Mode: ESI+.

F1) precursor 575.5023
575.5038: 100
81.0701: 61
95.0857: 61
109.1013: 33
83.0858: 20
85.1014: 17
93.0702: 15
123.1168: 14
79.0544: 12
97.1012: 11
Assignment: Ion formula probably C37H67O4+. This spectrum alone may not be enough to confirm it. Confidence 0.71. RT 5.6 min.
Fragment ions: 79.0544 = C6H7+; 81.0701 = C6H9+; 83.0858 = C6H11+; 85.1014 = C6H13+; 93.0702 = C7H9+; 95.0857 = C7H11+; 97.1012 = C7H13+; 109.1013 = C8H13+; 123.1168 = C9H15+; 575.5038 = precursor

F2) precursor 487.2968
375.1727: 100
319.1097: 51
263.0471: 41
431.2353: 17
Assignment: Tentatively CC(C)(C)c1cc2c(c(C(C)(C)C)c1)OP(=O)(O)Oc1c(cc(C(C)(C)C)cc1C(C)(C)C)C2 (C29H43O4P, [M+H]+). Likely class: Organic phosphoric acids and derivatives. Confidence 0.54. RT 5.6 min.
Fragment ions: 263.0471 = C13H12O4P+; 319.1097 = C17H20O4P+; 375.1727 = C21H28O4P+; 431.2353 = C25H36O4P+ loss of C4H8
Candidates for C29H43O4P [M+H]+, with the chance of each: CC(C)(C)c1cc2c(c(C(C)(C)C)c1)OP(=O)(O)Oc1c(cc(C(C)(C)C)cc1C(C)(C)C)C2: 0.54; CC(C)(C)c1ccc2c(C(C)(C)C)c1Cc1c(C(C)(C)C)ccc(c1C(C)(C)C)OP(=O)(O)O2: 0.04; COP1(=O)Oc2c(cc(C(C)(C)C)cc2C(C)(C)C)-c2cc(C(C)(C)C)cc(C(C)(C)C)c2O1: 0.04; CC(C)(C)c1cc2c(c(C(C)(C)C)c1)Cc1c(cc(C(C)(C)C)cc1C(C)(C)C)OP(=O)(O)O2: 0.04; not listed: 0.34

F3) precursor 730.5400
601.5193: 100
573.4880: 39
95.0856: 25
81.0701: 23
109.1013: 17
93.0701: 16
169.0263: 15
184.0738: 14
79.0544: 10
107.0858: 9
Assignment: Likely formula C40H76NO8P ([M+H]+, ion C40H77NO8P+). Likely class: Glycerophospholipids. Confidence 0.89. RT 5.6 min.
Fragment ions: 79.0544 = C6H7+; 81.0701 = C6H9+; 93.0701 = C7H9+; 95.0856 = C7H11+; 107.0858 = C8H11+; 109.1013 = C8H13+; 169.0263 = C4H10O5P+; 184.0738 = C5H15NO4P+; 573.4880 = C37H65O4+; 601.5193 = C39H69O4+
Candidates for C40H73O8P [M+NH4]+, with the chance of each: CCC=CCC=CCC=CCCCCCCCC(=O)OC(COC(=O)CCCCCCCCCCCCCCCCC)COP(=O)(O)OC: 0.19; not listed: 0.81

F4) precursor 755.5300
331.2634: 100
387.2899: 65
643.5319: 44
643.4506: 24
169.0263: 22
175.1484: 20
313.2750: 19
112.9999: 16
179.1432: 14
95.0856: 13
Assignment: Fragments with one fitting formula: 95.0856 C7H11+. RT 5.6 min.

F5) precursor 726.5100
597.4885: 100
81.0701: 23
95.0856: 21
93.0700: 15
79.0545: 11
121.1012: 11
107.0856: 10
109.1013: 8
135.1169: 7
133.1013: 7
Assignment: [M+NH4]+ of C40H69O8P; a weak lead is CCC=CCC=CCC=CCCCCCCCC(=O)OC(COC(=O)CCCCCCCC=CCC=CCCCCC)COP(=O)(O)OC or something close to it. Confidence 0.66. RT 5.6 min.
Fragment ions: 79.0545 = C6H7+; 81.0701 = C6H9+; 93.0700 = C7H9+; 95.0856 = C7H11+; 107.0856 = C8H11+; 109.1013 = C8H13+; 121.1012 = C9H13+; 133.1013 = C10H13+; 135.1169 = C10H15+
Candidates for C40H69O8P [M+NH4]+, with the chance of each: CCC=CCC=CCC=CCCCCCCCC(=O)OC(COC(=O)CCCCCCCC=CCC=CCCCCC)COP(=O)(O)OC: 0.66; CCC=CCC=CCC=CCCCCCCCCCC(=O)OC(COC(=O)CCCCCCCC=CCC=CCCC)COP(=O)(O)OC: 0.04; not listed: 0.30

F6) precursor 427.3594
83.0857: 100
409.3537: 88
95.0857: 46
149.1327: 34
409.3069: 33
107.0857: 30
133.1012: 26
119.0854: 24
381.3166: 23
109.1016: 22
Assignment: Ion formula C29H47O2+; adduct and structure open. Likely class: Steroids and steroid derivatives. A better scan would help confirm this. Confidence 0.92. RT 5.7 min.
Fragment ions: 83.0857 = C6H11+; 95.0857 = C7H11+; 107.0857 = C8H11+; 109.1016 = C8H13+; 119.0854 = C9H11+; 133.1012 = C10H13+; 149.1327 = C11H17+; 381.3166 = C27H41O+ loss of C2H6O

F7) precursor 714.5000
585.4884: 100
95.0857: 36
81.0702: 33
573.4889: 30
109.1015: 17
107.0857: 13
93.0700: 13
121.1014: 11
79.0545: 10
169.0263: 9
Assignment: Fragments with one fitting formula: 121.1014 C9H13+, 109.1015 C8H13+, 107.0857 C8H11+, 95.0857 C7H11+, 93.0700 C7H9+, 81.0702 C6H9+, 79.0545 C6H7+. RT 5.7 min.

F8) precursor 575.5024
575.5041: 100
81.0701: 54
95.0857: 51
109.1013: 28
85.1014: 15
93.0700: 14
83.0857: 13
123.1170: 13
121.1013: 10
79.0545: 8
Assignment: Ion formula probably C37H67O4+. This spectrum alone may not be enough to confirm it. Confidence 0.67. RT 5.7 min.
Fragment ions: 79.0545 = C6H7+; 81.0701 = C6H9+; 83.0857 = C6H11+; 85.1014 = C6H13+; 93.0700 = C7H9+; 95.0857 = C7H11+; 109.1013 = C8H13+; 121.1013 = C9H13+; 123.1170 = C9H15+; 575.5041 = precursor

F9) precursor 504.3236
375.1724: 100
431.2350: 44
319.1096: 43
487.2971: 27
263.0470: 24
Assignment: Tentatively CC(C)(C)c1cc2c(c(C(C)(C)C)c1)OP(=O)(O)Oc1c(cc(C(C)(C)C)cc1C(C)(C)C)C2 (C29H43O4P, [M+NH4]+). Confidence 0.63. RT 5.7 min.
Fragment ions: 263.0470 = C13H12O4P+; 319.1096 = C17H20O4P+; 375.1724 = C21H28O4P+; 431.2350 = C25H36O4P+ loss of C4H11N; 487.2971 = C29H44O4P+ loss of NH3
Candidates for C29H43O4P [M+NH4]+, with the chance of each: CC(C)(C)c1cc2c(c(C(C)(C)C)c1)OP(=O)(O)Oc1c(cc(C(C)(C)C)cc1C(C)(C)C)C2: 0.63; not listed: 0.37

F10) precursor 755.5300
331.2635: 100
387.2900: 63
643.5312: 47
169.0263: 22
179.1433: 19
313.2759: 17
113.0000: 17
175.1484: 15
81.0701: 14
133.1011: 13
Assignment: Fragments with one fitting formula: 133.1011 C10H13+, 81.0701 C6H9+. RT 5.7 min.

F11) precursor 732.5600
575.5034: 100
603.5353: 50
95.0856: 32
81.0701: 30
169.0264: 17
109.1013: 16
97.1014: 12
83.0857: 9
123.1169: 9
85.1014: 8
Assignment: Fragments with one fitting formula: 123.1169 C9H15+, 109.1013 C8H13+, 97.1014 C7H13+, 95.0856 C7H11+, 85.1014 C6H13+, 83.0857 C6H11+, 81.0701 C6H9+. Candidate ion formulas, none certain: C40H78NO10+ (94% of fragment height). RT 5.7 min.

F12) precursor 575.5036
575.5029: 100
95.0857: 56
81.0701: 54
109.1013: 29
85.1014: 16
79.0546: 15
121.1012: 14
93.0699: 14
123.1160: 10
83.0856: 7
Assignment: Ion formula probably C37H67O4+. This spectrum alone may not be enough to confirm it. Confidence 0.73. RT 5.8 min.
Fragment ions: 79.0546 = C6H7+; 81.0701 = C6H9+; 83.0856 = C6H11+; 85.1014 = C6H13+; 93.0699 = C7H9+; 95.0857 = C7H11+; 109.1013 = C8H13+; 121.1012 = C9H13+; 123.1160 = C9H15+; 575.5029 = precursor

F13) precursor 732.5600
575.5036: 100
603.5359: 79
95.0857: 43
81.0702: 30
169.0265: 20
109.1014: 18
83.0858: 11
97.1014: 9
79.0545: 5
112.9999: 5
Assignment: Fragments with one fitting formula: 109.1014 C8H13+, 97.1014 C7H13+, 95.0857 C7H11+, 83.0858 C6H11+, 81.0702 C6H9+, 79.0545 C6H7+. RT 5.8 min.

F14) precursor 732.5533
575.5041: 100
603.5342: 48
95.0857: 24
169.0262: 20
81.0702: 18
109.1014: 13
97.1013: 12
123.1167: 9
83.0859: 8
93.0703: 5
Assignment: Likely formula C40H75O8P ([M+NH4]+, ion C40H79NO8P+). Confidence 0.97. RT 5.9 min.
Fragment ions: 81.0702 = C6H9+; 83.0859 = C6H11+; 93.0703 = C7H9+; 95.0857 = C7H11+; 97.1013 = C7H13+; 109.1014 = C8H13+; 123.1167 = C9H15+; 169.0262 = C4H10O5P+; 575.5041 = C37H67O4+; 603.5342 = C39H71O4+
Candidates for C40H75O8P [M+NH4]+, with the chance of each: CCCCCC=CCC=CCCCCCCCC(=O)OC(COC(=O)CCCCCCCCCCCCCCC)COP(=O)(O)OCCC: 0.30; CCCCCC=CCC=CCCCCCCCCCC(=O)OC(COC(=O)CCCCCCCCCCCCCCC)COP(=O)(O)OC: 0.15; CCCCCCCCC=CCCCCCCCC(=O)OCC(COP(=O)(O)OC)OC(=O)CCCCCCCC=CCCCCCCCC: 0.12; not listed: 0.43

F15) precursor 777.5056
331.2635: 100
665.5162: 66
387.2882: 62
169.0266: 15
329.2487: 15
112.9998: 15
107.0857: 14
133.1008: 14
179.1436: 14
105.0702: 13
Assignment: Fragments with one fitting formula: 133.1008 C10H13+, 107.0857 C8H11+, 105.0702 C8H9+. RT 5.9 min.

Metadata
Sample origin: Cucumis melo
MS platform: q-exactive
Time: 45 days plant
Treatment: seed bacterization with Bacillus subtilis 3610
Material: root
Dataset: Bacterized plants 2 - control and 3610
